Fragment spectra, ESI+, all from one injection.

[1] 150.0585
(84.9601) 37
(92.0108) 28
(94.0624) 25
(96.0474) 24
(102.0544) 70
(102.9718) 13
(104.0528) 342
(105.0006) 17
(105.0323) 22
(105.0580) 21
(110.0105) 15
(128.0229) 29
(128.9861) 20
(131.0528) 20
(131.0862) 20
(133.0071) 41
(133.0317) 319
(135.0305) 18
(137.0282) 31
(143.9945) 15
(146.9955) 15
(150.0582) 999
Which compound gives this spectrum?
Losses from the precursor: NH3 to 133.0317, CH2O2 to 104.0528, CH4S to 102.0544. [M+H]+ of C5H11NO2S, probably Methionine, CSCCC(N)C(=O)O. Class: Carboxylic acids and derivatives. A better scan would help confirm this. Confidence 0.85. tR 0.4 min.
Possible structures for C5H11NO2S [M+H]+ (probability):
- 85% Methionine, CSCCC(N)C(=O)O
- 15% other

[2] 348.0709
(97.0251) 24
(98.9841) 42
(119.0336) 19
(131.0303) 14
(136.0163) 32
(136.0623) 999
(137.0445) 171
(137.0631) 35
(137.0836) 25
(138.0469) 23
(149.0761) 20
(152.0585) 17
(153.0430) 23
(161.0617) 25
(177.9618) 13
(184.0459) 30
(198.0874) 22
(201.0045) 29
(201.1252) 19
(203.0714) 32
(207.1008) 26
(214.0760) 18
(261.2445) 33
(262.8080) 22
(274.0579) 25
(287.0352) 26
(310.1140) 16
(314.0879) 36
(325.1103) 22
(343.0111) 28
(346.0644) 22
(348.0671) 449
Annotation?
Tentatively adenosine 5'-monophosphate, Nc1ncnc2c1ncn2C1OC(COP(=O)(O)O)C(O)C1O or a related isomer (C10H14N5O7P, [M+H]+). Class: Purine nucleotides. Confidence 0.62. tR 0.4 min.
Possible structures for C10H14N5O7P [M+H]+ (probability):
- 25% 2'-Adenylic acid, Nc1ncnc2c1ncn2C1OC(CO)C(O)C1OP(=O)(O)O
- 9% 3'-AMP, Nc1ncnc2c1ncn2C1OC(CO)C(OP(=O)(O)O)C1O
- 5% adenosine 5'-monophosphate, Nc1ncnc2c1ncn2C1OC(COP(=O)(O)O)C(O)C1O
- 5% N=c1ncn(C2OC(COP(=O)(O)O)C(O)C2O)c2nc[nH]c12
- 56% other

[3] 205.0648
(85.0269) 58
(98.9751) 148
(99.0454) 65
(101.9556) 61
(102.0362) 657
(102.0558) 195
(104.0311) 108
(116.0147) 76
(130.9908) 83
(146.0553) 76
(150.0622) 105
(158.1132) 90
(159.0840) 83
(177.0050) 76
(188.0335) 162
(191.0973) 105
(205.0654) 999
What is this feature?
Ion C7H13N2O3S+, likely [M+H]+ of C7H12N2O3S; structure open. tR 0.6 min.

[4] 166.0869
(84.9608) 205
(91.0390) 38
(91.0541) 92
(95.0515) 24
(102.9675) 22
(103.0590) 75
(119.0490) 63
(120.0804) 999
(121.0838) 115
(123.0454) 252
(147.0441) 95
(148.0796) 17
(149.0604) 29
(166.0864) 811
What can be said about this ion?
Losses from the precursor: CH2O2 to 120.0804. Ion C9H12NO2+, likely [M+H]+ of C9H11NO2; structure open. A better scan would help confirm this. Confidence 0.86. tR 0.6 min.
Possible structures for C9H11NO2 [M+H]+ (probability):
- 30% Phenylalanine, NC(Cc1ccccc1)C(=O)O
- 8% 2,3,5,6-tetrahydro-1H-indole-2-carboxylic acid, O=C(O)C1CC2=CCCC=C2N1
- 62% other

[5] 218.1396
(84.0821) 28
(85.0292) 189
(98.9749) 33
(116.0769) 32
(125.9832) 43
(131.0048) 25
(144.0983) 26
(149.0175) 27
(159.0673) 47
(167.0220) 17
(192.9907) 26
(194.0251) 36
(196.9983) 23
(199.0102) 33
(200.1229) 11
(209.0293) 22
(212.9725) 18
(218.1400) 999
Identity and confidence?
Peaks explained: 85.0292 C4H5O2+, 84.0821 C5H10N+. Ion formula C10H20NO4+; adduct and structure open. tR 0.8 min.

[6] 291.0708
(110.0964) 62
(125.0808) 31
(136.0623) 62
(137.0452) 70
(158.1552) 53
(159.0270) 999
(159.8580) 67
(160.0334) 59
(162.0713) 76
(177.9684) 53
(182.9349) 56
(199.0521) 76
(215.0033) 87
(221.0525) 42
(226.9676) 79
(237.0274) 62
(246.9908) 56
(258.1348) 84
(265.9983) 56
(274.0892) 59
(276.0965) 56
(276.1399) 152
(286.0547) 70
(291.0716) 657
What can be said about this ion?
Losses from the precursor: C5H8O4 to 159.0270. [M+Na]+ of C10H12N4O5, probably Inosine, O=c1nc[nH]c2c1ncn2C1OC(CO)C(O)C1O. Class: Purine nucleosides. This ion alone may not settle the call. Confidence 0.85. tR 0.9 min.

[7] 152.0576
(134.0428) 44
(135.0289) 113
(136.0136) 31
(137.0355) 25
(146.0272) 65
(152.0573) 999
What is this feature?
Ion formula probably C5H6N5O+. tR 0.9 min.

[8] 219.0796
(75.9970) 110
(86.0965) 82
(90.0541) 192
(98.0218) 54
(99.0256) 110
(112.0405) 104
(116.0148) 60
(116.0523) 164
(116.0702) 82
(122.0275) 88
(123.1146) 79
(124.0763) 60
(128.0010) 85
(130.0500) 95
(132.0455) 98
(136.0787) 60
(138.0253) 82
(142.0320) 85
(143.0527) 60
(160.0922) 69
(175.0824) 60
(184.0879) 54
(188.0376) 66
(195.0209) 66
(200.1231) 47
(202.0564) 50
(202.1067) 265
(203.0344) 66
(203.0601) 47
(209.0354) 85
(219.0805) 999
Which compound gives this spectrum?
Losses from the precursor: CH5N to 188.0376. Ion formula probably C8H15N2O3S+. The call may need more than this one scan. Confidence 0.76. tR 1.1 min.

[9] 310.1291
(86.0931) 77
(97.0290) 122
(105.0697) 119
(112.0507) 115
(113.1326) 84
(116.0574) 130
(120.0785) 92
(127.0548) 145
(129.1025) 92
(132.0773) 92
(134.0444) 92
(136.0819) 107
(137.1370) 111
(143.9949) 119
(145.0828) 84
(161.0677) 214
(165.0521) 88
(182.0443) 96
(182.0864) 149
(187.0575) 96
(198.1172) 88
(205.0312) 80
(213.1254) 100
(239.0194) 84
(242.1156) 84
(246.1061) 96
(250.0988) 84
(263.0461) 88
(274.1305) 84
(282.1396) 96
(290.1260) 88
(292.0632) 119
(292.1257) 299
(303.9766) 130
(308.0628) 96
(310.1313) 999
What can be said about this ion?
Ion formula probably C15H20NO6+. A better scan would help confirm this. tR 1.2 min.

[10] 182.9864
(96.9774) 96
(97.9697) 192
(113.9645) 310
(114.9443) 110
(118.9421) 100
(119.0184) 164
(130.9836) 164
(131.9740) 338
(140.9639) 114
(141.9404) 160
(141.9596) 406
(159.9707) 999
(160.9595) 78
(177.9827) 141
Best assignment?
Likely inorganic or metal-containing ion. Confidence 0.80. tR 1.2 min.

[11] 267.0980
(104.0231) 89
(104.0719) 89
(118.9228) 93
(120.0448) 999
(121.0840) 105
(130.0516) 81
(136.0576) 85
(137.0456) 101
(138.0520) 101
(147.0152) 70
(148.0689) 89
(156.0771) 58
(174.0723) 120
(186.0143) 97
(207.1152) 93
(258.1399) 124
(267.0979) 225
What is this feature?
Assigned ions: 137.0456 C4H9O5+, 120.0448 C7H6NO+, 104.0719 C4H10NO2+. Tentatively Aminobenzoyl-glutamate, Nc1ccc(C(=O)NC(CCC(=O)O)C(=O)O)cc1 or a related isomer (C12H14N2O5, [M+H]+). Class: Carboxylic acids and derivatives. Confidence 0.55. tR 1.2 min.
Possible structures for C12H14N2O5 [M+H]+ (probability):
- 33% Aminobenzoyl-glutamate, Nc1ccc(C(=O)NC(CCC(=O)O)C(=O)O)cc1
- 67% other

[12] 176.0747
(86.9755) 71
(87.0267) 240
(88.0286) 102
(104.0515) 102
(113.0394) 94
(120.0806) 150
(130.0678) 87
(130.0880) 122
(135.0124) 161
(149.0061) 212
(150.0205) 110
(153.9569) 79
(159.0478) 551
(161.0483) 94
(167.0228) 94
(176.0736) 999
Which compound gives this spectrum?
Losses from the precursor: NH3 to 159.0478, CH2O2 to 130.0678. Ion formula probably C7H14NO2S+. A better scan would help confirm this. tR 1.2 min.

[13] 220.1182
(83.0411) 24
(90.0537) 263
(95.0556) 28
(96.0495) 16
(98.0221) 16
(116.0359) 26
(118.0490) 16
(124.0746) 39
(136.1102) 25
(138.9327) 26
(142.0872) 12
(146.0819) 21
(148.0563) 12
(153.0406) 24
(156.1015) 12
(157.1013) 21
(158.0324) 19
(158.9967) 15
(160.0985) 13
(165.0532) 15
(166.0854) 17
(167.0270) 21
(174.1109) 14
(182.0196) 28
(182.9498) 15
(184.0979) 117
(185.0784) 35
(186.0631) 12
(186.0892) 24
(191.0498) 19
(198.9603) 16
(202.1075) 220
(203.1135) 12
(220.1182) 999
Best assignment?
Losses from the precursor: H2O to 202.1075, 2 H2O to 184.0979. [M+H]+ of C9H17NO5, probably pantothenic acid, CC(C)(CO)C(O)C(=O)NCCC(=O)O. Class: Organooxygen compounds. Confidence 0.87. tR 1.5 min.
Possible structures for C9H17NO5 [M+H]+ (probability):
- 87% pantothenic acid, CC(C)(CO)C(O)C(=O)NCCC(=O)O
- 13% other

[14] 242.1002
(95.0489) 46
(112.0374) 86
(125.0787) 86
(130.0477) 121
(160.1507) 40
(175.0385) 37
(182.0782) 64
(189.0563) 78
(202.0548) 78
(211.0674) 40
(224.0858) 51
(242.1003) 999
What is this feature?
Losses from the precursor: C2H4O2 to 182.0782. Peaks explained: 130.0477 C3H9NNaO3+, 112.0374 C3H7NNaO2+. Ion formula probably C9H17NNaO5+. tR 1.5 min.

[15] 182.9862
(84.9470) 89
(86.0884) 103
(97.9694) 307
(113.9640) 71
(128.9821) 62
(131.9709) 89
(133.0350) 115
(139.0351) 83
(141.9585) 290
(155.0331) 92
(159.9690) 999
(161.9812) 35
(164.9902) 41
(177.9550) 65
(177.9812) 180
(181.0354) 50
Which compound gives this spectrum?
Likely inorganic or metal-containing ion. Confidence 0.80. tR 1.7 min.

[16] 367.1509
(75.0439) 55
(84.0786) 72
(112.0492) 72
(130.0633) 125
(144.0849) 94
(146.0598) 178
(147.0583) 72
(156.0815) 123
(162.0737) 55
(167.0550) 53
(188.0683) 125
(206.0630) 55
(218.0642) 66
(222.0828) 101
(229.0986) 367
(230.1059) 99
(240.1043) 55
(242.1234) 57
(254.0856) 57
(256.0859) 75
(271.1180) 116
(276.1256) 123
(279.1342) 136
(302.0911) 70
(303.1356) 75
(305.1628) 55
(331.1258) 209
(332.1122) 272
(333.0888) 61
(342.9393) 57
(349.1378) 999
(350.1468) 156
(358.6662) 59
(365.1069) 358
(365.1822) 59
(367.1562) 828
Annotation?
Losses from the precursor: H2O to 349.1378, H2O + NH3 to 332.1122. Low-mass fragments fit 156.0815 C11H10N+, 112.0492 C4H6N3O+, 75.0439 C3H7O2+. tR 2.0 min.

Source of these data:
Species: Mus musculus
MS platform: Bruker impact HD (Q-TOF)
Time: embryonic day 17.5
Material: fetal liver
Dataset: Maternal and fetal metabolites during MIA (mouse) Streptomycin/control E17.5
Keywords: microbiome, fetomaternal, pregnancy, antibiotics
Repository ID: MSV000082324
